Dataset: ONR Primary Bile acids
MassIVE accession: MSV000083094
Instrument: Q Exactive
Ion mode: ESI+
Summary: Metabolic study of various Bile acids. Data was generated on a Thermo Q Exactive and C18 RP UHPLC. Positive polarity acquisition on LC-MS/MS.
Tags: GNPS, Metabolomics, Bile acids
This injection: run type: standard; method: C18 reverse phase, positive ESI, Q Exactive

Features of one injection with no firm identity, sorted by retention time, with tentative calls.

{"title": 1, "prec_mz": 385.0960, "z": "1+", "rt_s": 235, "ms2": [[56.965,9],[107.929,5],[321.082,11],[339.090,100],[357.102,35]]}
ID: Precursor loses CO to 357.102, CH2O2 to 339.090. Candidate ion formulas, none certain: C18H17N4O4S+, score 0.26. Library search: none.

{"title": 2, "prec_mz": 493.1680, "z": "1+", "rt_s": 235, "ms2": [[61.976,5],[66.009,6,"C4H2O+•"],[81.887,6],[116.061,6],[129.053,10,"C4H10NaO3+"],[155.071,21,"C8H11O3+"],[179.019,6,"C5H7O7+"],[237.079,6],[261.135,6],[277.068,30,"C12H14NaO6+"],[283.115,37,"C12H20NaO6+"],[493.168,100,"C22H30NaO11+ (precursor)"]]}
ID: Ion formula probably C22H30NaO11+. Estimated probability 0.51.

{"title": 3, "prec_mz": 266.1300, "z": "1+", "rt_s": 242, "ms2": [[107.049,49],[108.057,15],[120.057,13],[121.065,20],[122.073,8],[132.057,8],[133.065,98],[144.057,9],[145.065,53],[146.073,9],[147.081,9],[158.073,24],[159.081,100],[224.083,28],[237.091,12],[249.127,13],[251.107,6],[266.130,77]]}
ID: Precursor loses C3H6 to 224.083. Candidate ion formulas, none certain: C15H21ClNO+, score 0.58. Top candidate: [M+H]+ of C15H20ClNO. If C15H21ClNO+: peaks explained: 224.083 C12H15ClNO+, 159.081 C11H11O+, 158.073 C8H13ClN+, 147.081 C10H11O+, 146.073 C7H13ClN+, 145.065 C10H9O+, 144.057 C7H11ClN+, 133.065 C9H9O+, 132.057 C6H11ClN+, 122.073 C5H13ClN+, 121.065 C8H9O+, 120.057 C5H11ClN+, 108.057 C4H11ClN+, 107.049 C7H7O+. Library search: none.

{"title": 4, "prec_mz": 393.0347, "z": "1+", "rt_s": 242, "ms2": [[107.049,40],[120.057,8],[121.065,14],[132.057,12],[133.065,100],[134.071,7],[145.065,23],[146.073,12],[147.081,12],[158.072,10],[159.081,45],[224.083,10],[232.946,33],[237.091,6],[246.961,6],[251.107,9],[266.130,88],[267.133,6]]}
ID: Fragments with one fitting formula: 134.071 C7H8N3+, 121.065 C8H9O+, 107.049 C7H7O+. No confident formula. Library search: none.

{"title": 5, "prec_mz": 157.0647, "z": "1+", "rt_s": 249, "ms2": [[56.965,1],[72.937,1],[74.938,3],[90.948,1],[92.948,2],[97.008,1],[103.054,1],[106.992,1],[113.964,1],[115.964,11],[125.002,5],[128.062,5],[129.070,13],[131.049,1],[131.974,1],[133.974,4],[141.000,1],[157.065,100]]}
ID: Ion formula probably C11H9O+.

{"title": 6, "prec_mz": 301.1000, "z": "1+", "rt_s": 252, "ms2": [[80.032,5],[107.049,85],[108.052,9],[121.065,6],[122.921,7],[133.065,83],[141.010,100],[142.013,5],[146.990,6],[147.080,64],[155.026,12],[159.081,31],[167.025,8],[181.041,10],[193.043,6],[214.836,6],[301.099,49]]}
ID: Fragments with one fitting formula: 121.065 C8H9O+, 107.049 C7H7O+. No confident formula. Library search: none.

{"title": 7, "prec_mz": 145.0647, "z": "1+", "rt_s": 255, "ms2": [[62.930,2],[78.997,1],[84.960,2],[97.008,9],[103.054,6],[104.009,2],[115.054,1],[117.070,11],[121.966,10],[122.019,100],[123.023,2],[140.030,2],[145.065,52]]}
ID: Ion formula probably C10H9O+. Another ion of the same compound would help confirm this. Much of the strong signal is not assigned to this ion.

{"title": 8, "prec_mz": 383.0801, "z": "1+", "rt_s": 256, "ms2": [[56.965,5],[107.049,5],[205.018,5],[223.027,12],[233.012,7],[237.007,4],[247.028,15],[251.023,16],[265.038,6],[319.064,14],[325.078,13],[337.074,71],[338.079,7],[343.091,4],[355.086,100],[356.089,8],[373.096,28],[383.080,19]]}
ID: Precursor loses CO to 355.086, CH2O2 to 337.074, CH2O2 + H2O to 319.064. Candidate ion formulas, none certain: C18H15N4O4S+, score 0.31. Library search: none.

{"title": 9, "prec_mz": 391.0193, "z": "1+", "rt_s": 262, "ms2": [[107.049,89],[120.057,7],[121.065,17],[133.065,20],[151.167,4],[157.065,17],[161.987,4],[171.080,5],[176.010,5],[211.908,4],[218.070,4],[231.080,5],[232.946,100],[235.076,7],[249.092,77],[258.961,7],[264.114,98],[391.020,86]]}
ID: Fragments with one fitting formula: 121.065 C8H9O+, 107.049 C7H7O+. No confident formula. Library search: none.

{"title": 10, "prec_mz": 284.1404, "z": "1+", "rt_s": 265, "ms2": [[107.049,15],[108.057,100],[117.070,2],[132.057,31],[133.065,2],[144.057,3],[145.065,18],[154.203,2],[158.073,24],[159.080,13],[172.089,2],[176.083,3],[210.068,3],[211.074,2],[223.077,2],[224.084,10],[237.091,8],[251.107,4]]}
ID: Fragments with one fitting formula: 107.049 C7H7O+. Candidate ion formulas, none certain: C15H23ClNO2+, score 0.21. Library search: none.

{"title": 11, "prec_mz": 235.1118, "z": "1+", "rt_s": 273, "ms2": [[84.960,2],[91.054,49,"C7H7+"],[107.049,31,"C7H7O+"],[141.070,2,"C11H9+ loss of C6H6O"],[142.078,1],[144.044,1],[157.065,2,"C11H9O+ loss of C6H6"],[171.057,2],[179.086,5,"C14H11+ loss of C3H4O"],[180.061,1],[192.093,3],[194.072,1],[202.077,5,"C16H10+•"],[207.081,6,"C15H11O+ loss of C2H4"],[207.118,11,"C16H15+ loss of CO"],[217.102,9,"C17H13+ loss of H2O"],[220.088,13,"C16H12O+•"],[235.112,100,"C17H15O+ (precursor)"]]}
ID: Ion formula probably C17H15O+. The call may need more than this one scan. Estimated probability 0.74.

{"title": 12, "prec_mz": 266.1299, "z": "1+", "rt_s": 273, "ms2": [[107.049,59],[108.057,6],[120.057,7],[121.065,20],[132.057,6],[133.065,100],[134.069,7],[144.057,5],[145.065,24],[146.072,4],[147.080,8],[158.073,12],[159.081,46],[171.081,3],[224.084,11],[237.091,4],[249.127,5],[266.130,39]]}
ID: Precursor loses C3H6 to 224.084. Fragments with one fitting formula: 121.065 C8H9O+, 107.049 C7H7O+. Candidate ion formulas, none certain: C15H21ClNO+, score 0.43. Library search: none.

{"title": 13, "prec_mz": 209.0961, "z": "1+", "rt_s": 274, "ms2": [[72.981,2],[84.960,25],[91.054,5,"C7H7+"],[94.905,3],[95.889,3],[102.970,5],[115.054,20,"C9H7+ loss of C6H6O"],[131.049,20,"C9H7O+ loss of C6H6"],[143.997,6],[149.060,5],[181.101,6,"C14H13+ loss of CO"],[209.096,100,"C15H13O+ (precursor)"]]}
ID: Ion formula probably C15H13O+. Estimated probability 0.80.

{"title": 14, "prec_mz": 199.1804, "z": "1+", "rt_s": 275, "ms2": [[50.070,2],[74.097,100,"C4H12N+"],[91.054,4],[92.888,3],[100.076,31,"C5H10NO+ loss of C6H13N"],[128.950,2],[134.972,5],[146.962,3],[158.154,13,"C9H20NO+ loss of C2H3N"],[199.179,27,"C11H23N2O+ (precursor)"]]}
ID: C11H23N2O+; most likely C11H22N2O as [M+H]+. No structure assigned. Estimated probability 0.83.
Candidates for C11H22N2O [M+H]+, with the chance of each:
3-cyclohexyl-1,1-diethylurea, CCN(CC)C(=O)NC1CCCCC1 0.27
not listed 0.73

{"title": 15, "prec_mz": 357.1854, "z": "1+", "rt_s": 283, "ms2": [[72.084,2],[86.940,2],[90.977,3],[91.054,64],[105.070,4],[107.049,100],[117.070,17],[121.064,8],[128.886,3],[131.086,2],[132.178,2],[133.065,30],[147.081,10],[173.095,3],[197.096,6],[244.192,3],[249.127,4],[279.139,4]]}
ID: Candidate ion formulas, none certain: C25H25O2+, score 0.64. If C25H25O2+: assigned ions: 249.127 C18H17O+, 197.096 C14H13O+, 147.081 C10H11O+, 133.065 C9H9O+, 121.064 C8H9O+, 117.070 C9H9+, 107.049 C7H7O+, 105.070 C8H9+, 91.054 C7H7+. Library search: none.

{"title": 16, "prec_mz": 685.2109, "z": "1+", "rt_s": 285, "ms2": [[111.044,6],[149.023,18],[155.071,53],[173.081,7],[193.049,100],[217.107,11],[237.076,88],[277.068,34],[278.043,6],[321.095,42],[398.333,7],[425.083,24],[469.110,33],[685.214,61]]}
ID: Fragments with one fitting formula: 155.071 C8H11O3+, 111.044 C6H7O2+. No confident formula. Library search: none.

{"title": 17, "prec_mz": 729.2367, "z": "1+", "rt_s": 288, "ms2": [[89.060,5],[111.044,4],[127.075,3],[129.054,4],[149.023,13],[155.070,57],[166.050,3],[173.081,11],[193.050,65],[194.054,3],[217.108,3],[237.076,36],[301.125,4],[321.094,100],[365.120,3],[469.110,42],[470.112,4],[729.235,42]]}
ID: Fragments with one fitting formula: 155.070 C8H11O3+, 89.060 C4H9O2+. No confident formula. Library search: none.

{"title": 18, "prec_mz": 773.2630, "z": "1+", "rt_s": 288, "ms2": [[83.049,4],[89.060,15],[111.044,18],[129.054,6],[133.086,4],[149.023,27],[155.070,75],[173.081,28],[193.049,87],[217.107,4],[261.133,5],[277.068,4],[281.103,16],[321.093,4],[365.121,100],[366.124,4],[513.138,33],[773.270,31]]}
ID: Fragments with one fitting formula: 155.070 C8H11O3+, 111.044 C6H7O2+, 89.060 C4H9O2+. No confident formula. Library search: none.

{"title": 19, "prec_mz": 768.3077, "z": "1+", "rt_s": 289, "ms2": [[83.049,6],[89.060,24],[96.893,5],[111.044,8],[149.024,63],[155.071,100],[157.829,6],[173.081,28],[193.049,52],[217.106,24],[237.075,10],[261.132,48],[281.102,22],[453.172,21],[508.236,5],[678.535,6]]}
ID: Fragments with one fitting formula: 155.071 C8H11O3+, 111.044 C6H7O2+, 89.060 C4H9O2+, 83.049 C5H7O+. No confident formula. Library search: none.

{"title": 20, "prec_mz": 225.1960, "z": "1+", "rt_s": 290, "ms2": [[61.040,2],[83.086,10,"C6H11+"],[84.960,2],[100.112,41,"C6H14N+"],[107.049,2,"C7H7O+"],[129.934,2],[131.049,16],[143.118,9,"C7H15N2O+ loss of C6H10"],[162.008,4],[197.096,2],[225.196,100,"C13H25N2O+ (precursor)"]]}
ID: Likely Dicyclohexylurea, O=C(NC1CCCCC1)NC1CCCCC1 (C13H24N2O, [M+H]+). Estimated probability 0.86.
Candidates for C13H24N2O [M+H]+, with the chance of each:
Dicyclohexylurea, O=C(NC1CCCCC1)NC1CCCCC1 0.86
not listed 0.14

{"title": 21, "prec_mz": 133.0648, "z": "1+", "rt_s": 292, "ms2": [[52.967,2],[72.938,2],[74.931,6],[89.002,11],[92.900,11],[98.007,11],[99.006,2],[105.070,34,"C8H9+ loss of CO"],[122.020,3],[133.065,100,"C9H9O+ (precursor)"]]}
ID: Ion formula probably C9H9O+. The call may need more than this one scan. Estimated probability 0.81.

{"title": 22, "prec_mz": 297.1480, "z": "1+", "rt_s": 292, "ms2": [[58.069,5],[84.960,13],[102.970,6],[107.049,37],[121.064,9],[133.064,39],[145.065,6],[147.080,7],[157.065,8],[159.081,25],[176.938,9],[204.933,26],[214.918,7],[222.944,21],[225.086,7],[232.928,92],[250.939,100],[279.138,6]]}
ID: Ion formula probably C19H21O3+. Much of the strong signal is not assigned to this ion.

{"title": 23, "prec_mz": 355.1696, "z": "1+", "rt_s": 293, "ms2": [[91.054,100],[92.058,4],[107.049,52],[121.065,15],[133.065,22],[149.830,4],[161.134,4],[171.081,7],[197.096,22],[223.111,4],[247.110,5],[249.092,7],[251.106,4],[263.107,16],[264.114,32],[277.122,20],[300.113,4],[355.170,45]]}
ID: Precursor loses C6H6 to 277.122. Candidate ion formulas, none certain: C25H23O2+, score 0.84. If C25H23O2+: main product ions: 277.122 C19H17O2+, 263.107 C18H15O2+, 251.106 C17H15O2+, 249.092 C17H13O2+, 223.111 C16H15O+, 197.096 C14H13O+, 171.081 C12H11O+, 133.065 C9H9O+, 121.065 C8H9O+, 107.049 C7H7O+, 91.054 C7H7+. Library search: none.

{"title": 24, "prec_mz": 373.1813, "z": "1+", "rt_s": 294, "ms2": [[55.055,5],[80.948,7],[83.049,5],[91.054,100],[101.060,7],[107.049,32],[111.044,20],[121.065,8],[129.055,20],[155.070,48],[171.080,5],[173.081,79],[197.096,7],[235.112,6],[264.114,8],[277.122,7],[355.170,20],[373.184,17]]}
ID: Precursor loses H2O to 355.170. Candidate ion formulas, none certain: C13H29N2O10+, score 0.56. Top candidate: [M+H]+ of C13H28N2O10. If C13H29N2O10+: assigned ions: 355.170 C13H27N2O9+, 173.081 C8H13O4+, 171.080 C12H11O+, 155.070 C8H11O3+, 129.055 C6H9O3+, 121.065 C8H9O+, 111.044 C6H7O2+, 107.049 C7H7O+, 101.060 C5H9O2+, 91.054 C7H7+, 83.049 C5H7O+, 55.055 C4H7+. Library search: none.

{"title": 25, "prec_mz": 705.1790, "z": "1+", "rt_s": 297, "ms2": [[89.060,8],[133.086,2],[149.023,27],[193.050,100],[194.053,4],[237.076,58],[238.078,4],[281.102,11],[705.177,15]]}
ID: Fragments with one fitting formula: 89.060 C4H9O2+. Candidate ion formulas, none certain: C36H33O15+, score 0.26. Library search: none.
